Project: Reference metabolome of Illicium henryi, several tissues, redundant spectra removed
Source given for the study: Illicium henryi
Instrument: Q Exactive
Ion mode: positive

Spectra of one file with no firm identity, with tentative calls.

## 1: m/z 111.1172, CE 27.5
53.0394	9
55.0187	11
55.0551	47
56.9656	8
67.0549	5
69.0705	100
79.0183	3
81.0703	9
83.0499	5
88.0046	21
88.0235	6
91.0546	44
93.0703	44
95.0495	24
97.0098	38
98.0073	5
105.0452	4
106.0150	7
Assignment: Peaks explained: 69.0705 C5H9+, 55.0551 C4H7+, 53.0394 C4H5+. Composition C8H15+; not identified further. Some main peaks are unassigned, so the spectrum may be mixed.

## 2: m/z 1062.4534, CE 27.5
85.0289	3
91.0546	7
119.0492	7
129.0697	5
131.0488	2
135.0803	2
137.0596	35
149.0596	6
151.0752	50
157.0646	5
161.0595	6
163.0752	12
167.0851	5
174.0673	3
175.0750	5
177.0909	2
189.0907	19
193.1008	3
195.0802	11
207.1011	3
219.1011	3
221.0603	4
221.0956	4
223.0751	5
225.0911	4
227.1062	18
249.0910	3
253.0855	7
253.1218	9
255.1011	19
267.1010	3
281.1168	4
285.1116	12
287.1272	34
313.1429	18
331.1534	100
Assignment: By mass alone: 157.0646 C11H9O+, 91.0546 C7H7+.

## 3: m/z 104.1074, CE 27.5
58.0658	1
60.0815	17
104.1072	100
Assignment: [M]+ of C5H14NO, probably Choline, C[N+](C)(C)CCO. (p = 0.78).
Candidates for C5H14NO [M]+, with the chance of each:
  Choline, C[N+](C)(C)CCO (0.78)
  something else (0.22)

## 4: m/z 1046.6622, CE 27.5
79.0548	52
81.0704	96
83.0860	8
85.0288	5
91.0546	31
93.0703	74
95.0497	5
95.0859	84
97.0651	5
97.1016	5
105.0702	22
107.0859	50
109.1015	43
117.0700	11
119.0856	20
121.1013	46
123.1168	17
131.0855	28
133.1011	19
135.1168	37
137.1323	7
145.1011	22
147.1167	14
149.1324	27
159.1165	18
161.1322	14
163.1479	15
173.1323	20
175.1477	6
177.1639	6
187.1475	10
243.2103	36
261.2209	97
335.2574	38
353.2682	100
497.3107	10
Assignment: By mass alone: 107.0859 C8H11+, 95.0859 C7H11+, 93.0703 C7H9+, 81.0704 C6H9+, 79.0548 C6H7+.

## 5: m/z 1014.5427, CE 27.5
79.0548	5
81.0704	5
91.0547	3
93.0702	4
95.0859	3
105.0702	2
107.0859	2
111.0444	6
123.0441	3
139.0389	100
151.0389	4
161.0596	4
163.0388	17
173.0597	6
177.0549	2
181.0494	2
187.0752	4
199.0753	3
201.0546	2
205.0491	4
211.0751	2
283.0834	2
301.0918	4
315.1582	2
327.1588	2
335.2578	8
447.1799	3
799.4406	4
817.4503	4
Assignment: By mass alone: 139.0389 C7H7O3+, 111.0444 C6H7O2+, 81.0704 C6H9+.

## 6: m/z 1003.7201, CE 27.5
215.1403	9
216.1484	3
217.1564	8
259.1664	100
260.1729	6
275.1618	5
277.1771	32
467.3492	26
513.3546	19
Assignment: Main product ions: 277.1771 C15H26NaO3+, 259.1664 C15H24NaO2+. Ion formula probably C60H100NaO10+. (p = 0.80)
